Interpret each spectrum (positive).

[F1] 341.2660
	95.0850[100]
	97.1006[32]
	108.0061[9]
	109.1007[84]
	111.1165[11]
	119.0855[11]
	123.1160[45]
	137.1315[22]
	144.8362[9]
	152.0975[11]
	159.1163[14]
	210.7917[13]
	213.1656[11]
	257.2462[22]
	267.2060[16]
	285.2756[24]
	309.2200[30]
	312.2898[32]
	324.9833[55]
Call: C20H37O4+; most likely C20H36O4 as [M+H]+. No structure assigned. (p = 0.81). RT = 18.2 min.
Peak formulas, by exact mass: 257.2462 = C16H33O2+; 159.1163 = C12H15+; 137.1315 = C10H17+; 123.1160 = C9H15+; 119.0855 = C9H11+; 111.1165 = C8H15+; 109.1007 = C8H13+; 97.1006 = C7H13+; 95.0850 = C7H11+

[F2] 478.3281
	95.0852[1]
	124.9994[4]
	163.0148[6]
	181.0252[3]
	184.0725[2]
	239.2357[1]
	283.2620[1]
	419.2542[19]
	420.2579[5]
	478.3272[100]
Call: Likely the lipid LPC O-16:2 (C24H48NO6P, [M+H]+). (p = 0.74). RT = 18.6 min.
Peak formulas, by exact mass: 478.3272 = C24H49NO6P+ (precursor); 419.2542 = C21H40O6P+; 283.2620 = C18H35O2+; 239.2357 = C16H31O+; 184.0725 = C5H15NO4P+; 181.0252 = C5H10O5P+; 163.0148 = C5H8O4P+; 124.9994 = C2H6O4P+

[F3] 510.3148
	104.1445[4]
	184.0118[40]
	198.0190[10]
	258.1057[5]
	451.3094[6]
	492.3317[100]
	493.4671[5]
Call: Composition C24H49NO8P+; not identified further. This scan alone may not settle the call. Much of the strong signal is not assigned to this ion. RT = 18.8 min

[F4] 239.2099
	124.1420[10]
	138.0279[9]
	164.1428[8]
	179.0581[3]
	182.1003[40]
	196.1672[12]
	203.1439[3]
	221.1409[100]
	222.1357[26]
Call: Composition C14H27N2O+; not identified further. This scan alone may not settle the call. Much of the strong signal is not assigned to this ion. RT = 19.4 min

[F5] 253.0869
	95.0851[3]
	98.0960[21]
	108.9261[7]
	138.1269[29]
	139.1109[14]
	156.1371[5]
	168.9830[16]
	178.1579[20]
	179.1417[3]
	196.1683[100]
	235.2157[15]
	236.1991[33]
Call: Fragments with one fitting formula: 139.1109 C9H15O+. No confident formula. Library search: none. RT = 19.4 min

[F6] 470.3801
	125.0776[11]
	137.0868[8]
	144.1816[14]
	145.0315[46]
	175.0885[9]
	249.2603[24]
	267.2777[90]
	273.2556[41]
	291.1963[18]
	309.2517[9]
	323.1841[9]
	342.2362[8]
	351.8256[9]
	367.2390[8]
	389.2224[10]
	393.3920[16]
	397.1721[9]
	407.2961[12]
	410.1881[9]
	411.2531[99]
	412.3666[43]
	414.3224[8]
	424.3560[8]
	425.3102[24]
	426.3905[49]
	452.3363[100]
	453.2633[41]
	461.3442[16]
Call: Best ion formula, uncertain: C27H52NO5+. This scan alone may not settle the call. RT = 20.1 min

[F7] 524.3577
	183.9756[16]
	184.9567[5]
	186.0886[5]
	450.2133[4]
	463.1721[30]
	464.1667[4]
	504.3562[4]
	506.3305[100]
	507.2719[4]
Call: Best ion formula, uncertain: C26H53NO7P+. What was isolated is the M+2 isotope of that ion. RT = 20.3 min

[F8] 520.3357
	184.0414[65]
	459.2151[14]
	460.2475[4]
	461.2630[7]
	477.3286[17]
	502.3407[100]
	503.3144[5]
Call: Composition C26H51NO7P+; not identified further. This scan alone may not settle the call. Much of the strong signal is not assigned to this ion. RT = 20.4 min

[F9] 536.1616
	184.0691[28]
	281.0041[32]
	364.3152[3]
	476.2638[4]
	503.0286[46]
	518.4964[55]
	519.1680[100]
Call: Reads as siloxane background ion. This scan alone may not settle the call. (p = 0.93). RT = 20.6 min

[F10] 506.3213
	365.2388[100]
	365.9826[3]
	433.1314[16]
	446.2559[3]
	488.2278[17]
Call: Composition C25H49NO7P+; not identified further. This scan alone may not settle the call. RT = 20.6 min

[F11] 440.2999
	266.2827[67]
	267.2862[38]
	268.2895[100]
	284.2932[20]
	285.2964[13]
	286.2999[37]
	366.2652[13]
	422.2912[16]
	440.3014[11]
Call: Best ion formula, uncertain: C21H45NO6P+. What was isolated is the M+2 isotope of that ion. RT = 21.0 min

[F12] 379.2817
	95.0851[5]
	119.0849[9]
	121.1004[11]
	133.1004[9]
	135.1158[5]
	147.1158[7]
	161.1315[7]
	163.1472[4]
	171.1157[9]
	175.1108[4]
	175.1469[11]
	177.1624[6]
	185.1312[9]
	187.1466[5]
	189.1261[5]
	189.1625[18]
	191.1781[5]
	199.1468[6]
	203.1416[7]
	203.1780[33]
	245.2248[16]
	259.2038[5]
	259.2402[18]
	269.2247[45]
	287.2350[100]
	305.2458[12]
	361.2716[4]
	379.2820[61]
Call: C23H39O4+; most likely C23H38O4 as [M+H]+. No structure assigned. (p = 1.00). RT = 21.4 min.
Peak formulas, by exact mass: 379.2820 = C23H39O4+ (precursor); 361.2716 = C23H37O3+; 305.2458 = C20H33O2+; 287.2350 = C20H31O+; 269.2247 = C20H29+; 259.2402 = C19H31+; 259.2038 = C18H27O+; 245.2248 = C18H29+; 203.1780 = C15H23+; 203.1416 = C14H19O+; 199.1468 = C15H19+; 191.1781 = C14H23+; 189.1625 = C14H21+; 189.1261 = C13H17O+; 187.1466 = C14H19+; 185.1312 = C14H17+; 177.1624 = C13H21+; 175.1469 = C13H19+; 175.1108 = C12H15O+; 171.1157 = C13H15+; 163.1472 = C12H19+; 161.1315 = C12H17+; 147.1158 = C11H15+; 135.1158 = C10H15+; 133.1004 = C10H13+; 121.1004 = C9H13+; 119.0849 = C9H11+; 95.0851 = C7H11+

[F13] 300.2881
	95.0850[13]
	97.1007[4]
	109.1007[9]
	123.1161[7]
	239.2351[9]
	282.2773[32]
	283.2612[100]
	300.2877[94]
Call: Likely Palmitoylethanolamide, CCCCCCCCCCCCCCCC(=O)NCCO or a close isomer (C18H37NO2, [M+H]+). Likely class: Organonitrogen compounds. (p = 0.74). RT = 22.1 min.
Candidates for C18H37NO2 [M+H]+, with the chance of each: Palmitoylethanolamide, CCCCCCCCCCCCCCCC(=O)NCCO 0.74; 2-aminoethyl hexadecanoate, CCCCCCCCCCCCCCCC(=O)OCCN 0.04; something else 0.22
Peak formulas, by exact mass: 300.2877 = C18H38NO2+ (precursor); 283.2612 = C18H35O2+; 282.2773 = C18H36NO+; 239.2351 = C16H31O+; 123.1161 = C9H15+; 109.1007 = C8H13+; 95.0850 = C7H11+

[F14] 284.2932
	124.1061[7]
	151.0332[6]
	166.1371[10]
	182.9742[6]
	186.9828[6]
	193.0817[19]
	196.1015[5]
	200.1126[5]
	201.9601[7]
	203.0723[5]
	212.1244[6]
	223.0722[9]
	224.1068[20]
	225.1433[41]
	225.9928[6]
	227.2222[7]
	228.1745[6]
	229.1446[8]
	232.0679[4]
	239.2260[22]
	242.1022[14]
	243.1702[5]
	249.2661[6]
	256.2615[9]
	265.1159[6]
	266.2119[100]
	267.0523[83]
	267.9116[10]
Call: Best ion formula, uncertain: C18H38NO+. Much of the strong signal is not assigned to this ion. RT = 22.1 min

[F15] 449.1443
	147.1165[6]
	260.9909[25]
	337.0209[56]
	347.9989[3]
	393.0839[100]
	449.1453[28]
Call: Mass differences fit C4H8 to 393.0839. Fragments with one fitting formula: 147.1165 C11H15+. Tentative formulas, best first: C19H29O10S+, score 0.13; C24H27NaO5P+, score 0.09. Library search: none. RT = 22.7 min

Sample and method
Source: Mus musculus
Study design: Lipidomics of mouse lungs during normal postnatal development, comparing post-natal day 7, day 14 and adult animals. Lipid fractions from a modified Folch extraction were analysed by LC-MS/MS.
Run details: strain: C57BL/6J; method: LC-MS/MS lipidomics, HSS T3 column, Velos Orbitrap, positive mode; material: lung
Study: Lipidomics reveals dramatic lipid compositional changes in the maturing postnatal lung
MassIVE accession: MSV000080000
